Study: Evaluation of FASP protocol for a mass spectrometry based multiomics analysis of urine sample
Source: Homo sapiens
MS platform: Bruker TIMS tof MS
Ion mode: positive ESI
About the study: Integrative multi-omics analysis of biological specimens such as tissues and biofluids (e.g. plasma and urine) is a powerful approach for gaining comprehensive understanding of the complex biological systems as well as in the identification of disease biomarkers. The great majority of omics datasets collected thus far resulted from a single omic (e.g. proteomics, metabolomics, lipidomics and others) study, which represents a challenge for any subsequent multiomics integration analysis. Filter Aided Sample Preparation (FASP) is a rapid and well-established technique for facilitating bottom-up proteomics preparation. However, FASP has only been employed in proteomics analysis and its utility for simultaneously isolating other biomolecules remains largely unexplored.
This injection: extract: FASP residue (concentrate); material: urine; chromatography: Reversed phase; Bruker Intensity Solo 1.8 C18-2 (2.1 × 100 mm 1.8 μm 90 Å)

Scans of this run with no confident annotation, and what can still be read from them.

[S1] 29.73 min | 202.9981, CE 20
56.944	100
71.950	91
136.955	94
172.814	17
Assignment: Reads as inorganic or metal-containing ion.

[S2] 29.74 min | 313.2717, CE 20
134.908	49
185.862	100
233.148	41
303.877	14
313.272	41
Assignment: Best ion formula, uncertain: C19H37O3+. This scan alone may not settle the call. Much of the strong signal is not assigned to this ion.

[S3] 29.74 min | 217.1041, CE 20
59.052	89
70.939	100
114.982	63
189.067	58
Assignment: Reads as inorganic or metal-containing ion. This scan alone may not settle the call.

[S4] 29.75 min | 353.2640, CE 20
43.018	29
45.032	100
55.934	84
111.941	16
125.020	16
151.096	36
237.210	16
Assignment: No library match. No formula scored well. By mass alone: 151.096 C6H15O4+, 43.018 C2H3O+.

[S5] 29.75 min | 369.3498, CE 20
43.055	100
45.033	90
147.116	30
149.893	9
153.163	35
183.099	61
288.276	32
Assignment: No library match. No formula scored well. By mass alone: 153.163 C11H21+, 147.116 C11H15+, 45.033 C2H5O+.

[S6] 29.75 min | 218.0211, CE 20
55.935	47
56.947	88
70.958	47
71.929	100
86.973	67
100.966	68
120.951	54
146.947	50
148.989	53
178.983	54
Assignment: Reads as inorganic or metal-containing ion.

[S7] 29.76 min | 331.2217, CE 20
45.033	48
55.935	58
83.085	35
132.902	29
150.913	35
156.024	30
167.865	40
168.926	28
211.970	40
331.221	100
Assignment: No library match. No formula scored well. By mass alone: 83.085 C6H11+, 45.033 C2H5O+.

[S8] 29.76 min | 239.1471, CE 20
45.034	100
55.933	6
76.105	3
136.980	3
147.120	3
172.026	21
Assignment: Likely formula C10H22O6 ([M+H]+, ion C10H23O6+). This scan alone may not settle the call.
Peak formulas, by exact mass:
  45.034: C2H5O+
Structure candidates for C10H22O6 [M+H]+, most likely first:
  pentaethylene glycol, OCCOCCOCCOCCOCCO (0.27)
  none of these (0.73)

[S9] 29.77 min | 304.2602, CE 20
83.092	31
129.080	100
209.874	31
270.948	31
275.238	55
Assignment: Best ion formula, uncertain: C18H35NNaO+. Another ion of the same compound would help confirm this. Much of the strong signal is not assigned to this ion.

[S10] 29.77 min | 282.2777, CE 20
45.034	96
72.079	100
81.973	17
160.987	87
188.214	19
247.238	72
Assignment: Best ion formula, uncertain: C18H36NO+. This scan alone may not settle the call.

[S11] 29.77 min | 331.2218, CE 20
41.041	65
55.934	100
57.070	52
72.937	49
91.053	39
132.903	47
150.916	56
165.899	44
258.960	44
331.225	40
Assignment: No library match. No formula scored well. By mass alone: 57.070 C4H9+.

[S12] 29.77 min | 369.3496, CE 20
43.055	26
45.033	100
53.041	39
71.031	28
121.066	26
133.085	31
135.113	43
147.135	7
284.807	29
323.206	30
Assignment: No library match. No formula scored well. By mass alone: 133.085 C6H13O3+, 45.033 C2H5O+. Often a marker: 133.085 (polyethylene glycol unit); isomers are possible.

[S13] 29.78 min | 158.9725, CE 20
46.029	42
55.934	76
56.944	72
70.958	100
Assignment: Reads as inorganic or metal-containing ion.

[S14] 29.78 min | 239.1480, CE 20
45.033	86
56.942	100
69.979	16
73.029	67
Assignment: Likely formula C10H22O6 ([M+H]+, ion C10H23O6+). Likely class: Organooxygen compounds. This scan alone may not settle the call.
Peak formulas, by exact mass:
  73.029: C3H5O2+
  45.033: C2H5O+
Structure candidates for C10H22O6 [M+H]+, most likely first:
  pentaethylene glycol, OCCOCCOCCOCCOCCO (0.26)
  none of these (0.74)

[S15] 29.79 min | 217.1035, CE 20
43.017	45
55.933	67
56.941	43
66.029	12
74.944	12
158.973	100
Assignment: Reads as inorganic or metal-containing ion. This scan alone may not settle the call.
